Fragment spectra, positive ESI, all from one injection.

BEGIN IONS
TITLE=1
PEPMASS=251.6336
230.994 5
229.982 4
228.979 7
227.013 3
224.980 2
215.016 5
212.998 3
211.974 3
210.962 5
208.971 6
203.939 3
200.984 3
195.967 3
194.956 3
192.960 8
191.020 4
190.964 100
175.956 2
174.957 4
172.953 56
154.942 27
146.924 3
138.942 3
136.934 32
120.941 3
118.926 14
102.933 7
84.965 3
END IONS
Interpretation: Reads as inorganic or metal-containing ion. (p = 0.80). Eluted at 6.8 min.

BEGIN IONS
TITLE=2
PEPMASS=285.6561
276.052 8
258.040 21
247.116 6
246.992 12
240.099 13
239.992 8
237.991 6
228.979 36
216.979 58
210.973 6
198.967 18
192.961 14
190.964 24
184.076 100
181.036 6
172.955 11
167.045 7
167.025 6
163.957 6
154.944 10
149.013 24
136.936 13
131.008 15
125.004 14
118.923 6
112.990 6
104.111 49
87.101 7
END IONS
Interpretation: Reads as inorganic or metal-containing ion. This scan alone may not settle the call. (p = 0.78). Eluted at 6.7 min.

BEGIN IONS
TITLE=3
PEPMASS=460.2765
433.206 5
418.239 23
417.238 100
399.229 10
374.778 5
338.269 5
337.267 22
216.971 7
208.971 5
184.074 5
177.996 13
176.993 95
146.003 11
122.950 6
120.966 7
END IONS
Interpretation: Probably LPE O-16:1, C21H44NO6P, as [M+Na]+. This scan alone may not settle the call. (p = 0.71). Eluted at 6.8 min.

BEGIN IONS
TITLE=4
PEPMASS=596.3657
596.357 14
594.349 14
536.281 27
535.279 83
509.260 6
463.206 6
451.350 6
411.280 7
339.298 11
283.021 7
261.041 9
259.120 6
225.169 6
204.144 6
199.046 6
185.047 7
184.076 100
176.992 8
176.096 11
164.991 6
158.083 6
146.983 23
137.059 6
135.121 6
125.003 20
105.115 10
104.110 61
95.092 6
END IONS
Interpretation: Main product ions: 184.076 C12H10NO+, 146.983 C4H4O4P+. Likely formula C32H54NO7P ([M+H]+, ion C32H55NO7P+). Much of the strong signal is not assigned to this ion. Eluted at 6.8 min.

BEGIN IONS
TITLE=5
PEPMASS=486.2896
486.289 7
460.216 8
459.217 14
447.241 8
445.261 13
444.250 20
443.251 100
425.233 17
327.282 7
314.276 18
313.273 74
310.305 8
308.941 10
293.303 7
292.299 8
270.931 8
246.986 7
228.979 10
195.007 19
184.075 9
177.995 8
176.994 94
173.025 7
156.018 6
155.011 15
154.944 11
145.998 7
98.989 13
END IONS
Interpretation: The ion is C23H46NNaO6P+. This scan alone may not settle the call. Eluted at 6.8 min.

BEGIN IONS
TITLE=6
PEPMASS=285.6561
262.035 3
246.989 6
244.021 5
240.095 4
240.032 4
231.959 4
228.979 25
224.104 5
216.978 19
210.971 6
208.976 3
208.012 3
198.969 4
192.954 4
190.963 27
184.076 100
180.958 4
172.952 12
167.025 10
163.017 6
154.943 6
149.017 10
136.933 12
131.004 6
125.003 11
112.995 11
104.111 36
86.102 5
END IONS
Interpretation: Reads as inorganic or metal-containing ion. This scan alone may not settle the call. (p = 0.78). Eluted at 6.6 min.

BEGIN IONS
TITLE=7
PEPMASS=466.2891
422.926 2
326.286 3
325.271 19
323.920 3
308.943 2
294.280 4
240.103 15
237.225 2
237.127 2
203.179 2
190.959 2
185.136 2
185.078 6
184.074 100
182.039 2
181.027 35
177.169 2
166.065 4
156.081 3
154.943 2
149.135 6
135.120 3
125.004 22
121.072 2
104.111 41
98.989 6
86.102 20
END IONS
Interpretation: The ion is C22H45NO7P+. Eluted at 6.4 min.

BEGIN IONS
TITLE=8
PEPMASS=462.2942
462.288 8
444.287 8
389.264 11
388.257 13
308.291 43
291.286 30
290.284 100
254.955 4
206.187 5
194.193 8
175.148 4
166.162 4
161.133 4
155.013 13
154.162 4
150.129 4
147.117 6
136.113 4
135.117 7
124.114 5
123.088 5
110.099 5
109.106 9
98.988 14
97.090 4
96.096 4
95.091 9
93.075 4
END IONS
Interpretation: Probably LPE O-18:3, C23H44NO6P, as [M+H]+. This scan alone may not settle the call. (p = 0.77). Eluted at 6.5 min.

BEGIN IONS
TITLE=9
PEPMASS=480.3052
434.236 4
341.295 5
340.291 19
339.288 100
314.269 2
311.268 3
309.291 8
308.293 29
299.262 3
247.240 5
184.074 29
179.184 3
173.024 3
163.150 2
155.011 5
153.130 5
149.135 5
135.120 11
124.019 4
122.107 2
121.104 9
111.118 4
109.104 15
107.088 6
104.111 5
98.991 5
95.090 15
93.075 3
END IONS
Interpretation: The ion is C23H47NO7P+. This scan alone may not settle the call. Eluted at 6.7 min.

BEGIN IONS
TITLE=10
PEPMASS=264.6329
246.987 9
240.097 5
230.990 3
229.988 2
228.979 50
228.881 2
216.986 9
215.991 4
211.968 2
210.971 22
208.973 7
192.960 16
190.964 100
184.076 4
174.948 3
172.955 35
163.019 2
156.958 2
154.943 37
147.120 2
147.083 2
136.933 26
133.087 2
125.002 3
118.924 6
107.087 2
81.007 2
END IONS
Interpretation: Reads as inorganic or metal-containing ion. (p = 0.80). Eluted at 6.5 min.

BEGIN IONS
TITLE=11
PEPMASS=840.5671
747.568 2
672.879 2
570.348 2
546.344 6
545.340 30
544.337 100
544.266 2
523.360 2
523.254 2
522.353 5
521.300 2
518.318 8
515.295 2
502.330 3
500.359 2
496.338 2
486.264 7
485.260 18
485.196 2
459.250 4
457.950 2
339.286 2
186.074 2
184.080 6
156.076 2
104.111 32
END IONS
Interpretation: A weak lead: PC 36:2;O2, C44H84NO10P, [M+Na]+. This ion alone may not settle the call. (p = 0.65). Eluted at 6.8 min.

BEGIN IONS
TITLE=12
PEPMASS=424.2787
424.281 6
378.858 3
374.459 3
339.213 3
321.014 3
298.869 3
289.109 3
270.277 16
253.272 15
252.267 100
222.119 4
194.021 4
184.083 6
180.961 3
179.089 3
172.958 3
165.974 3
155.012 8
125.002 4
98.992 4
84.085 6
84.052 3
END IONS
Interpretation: The ion is C20H43NO6P+. This scan alone may not settle the call. Eluted at 6.4 min.

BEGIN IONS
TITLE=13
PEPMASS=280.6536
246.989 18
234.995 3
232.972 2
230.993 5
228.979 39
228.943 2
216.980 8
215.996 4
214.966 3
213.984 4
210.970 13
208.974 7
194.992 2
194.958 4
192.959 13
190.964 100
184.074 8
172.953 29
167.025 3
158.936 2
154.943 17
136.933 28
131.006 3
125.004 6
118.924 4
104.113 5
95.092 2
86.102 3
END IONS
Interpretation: Reads as inorganic or metal-containing ion. (p = 0.80). Eluted at 6.7 min.

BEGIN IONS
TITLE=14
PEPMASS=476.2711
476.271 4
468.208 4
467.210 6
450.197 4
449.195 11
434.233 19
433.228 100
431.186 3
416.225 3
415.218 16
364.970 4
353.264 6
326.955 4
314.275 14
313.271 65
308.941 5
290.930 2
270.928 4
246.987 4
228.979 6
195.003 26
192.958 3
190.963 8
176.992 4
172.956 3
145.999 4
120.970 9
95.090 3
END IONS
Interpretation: Main product ions: 195.003 C3H9NaO6P+, 176.992 C3H7NaO5P+. A weak lead: LPE 16:0, C21H44NO7P, [M+Na]+. Eluted at 6.6 min.

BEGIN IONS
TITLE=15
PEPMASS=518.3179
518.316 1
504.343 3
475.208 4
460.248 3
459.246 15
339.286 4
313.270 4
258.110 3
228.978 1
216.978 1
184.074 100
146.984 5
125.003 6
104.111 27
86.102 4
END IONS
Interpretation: The ion is C24H50NNaO7P+. This scan alone may not settle the call. Eluted at 6.8 min.

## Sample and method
Organism: Mus musculus
Mass spectrometer: maXis 4G
Study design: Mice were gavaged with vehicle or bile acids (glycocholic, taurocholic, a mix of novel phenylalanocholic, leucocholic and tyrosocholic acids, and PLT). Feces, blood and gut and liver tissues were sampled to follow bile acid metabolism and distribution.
Material: colon
Treatment: PLT bile acid gavage
Extract: methanol-water (7:3)
Project: Bile acids gavage experiment
Keywords: bile acids, mice
MassIVE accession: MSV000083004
